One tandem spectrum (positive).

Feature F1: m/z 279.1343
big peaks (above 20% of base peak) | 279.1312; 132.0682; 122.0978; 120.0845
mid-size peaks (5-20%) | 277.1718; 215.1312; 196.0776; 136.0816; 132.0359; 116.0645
Tentatively NC(Cc1ccccc1)C(=O)N1CC(O)CC1C(=O)O or a related isomer (C14H18N2O4, [M+H]+). Observed at 0.8 min.

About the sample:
Species: Homo sapiens
MS platform: maXis
This injection: clinical group: deceased; extract: 80% methanol; material: skin swab; treatment: decomposition of donor body outdoors; method: reverse phase C18, positive ESI, maXis II
Study: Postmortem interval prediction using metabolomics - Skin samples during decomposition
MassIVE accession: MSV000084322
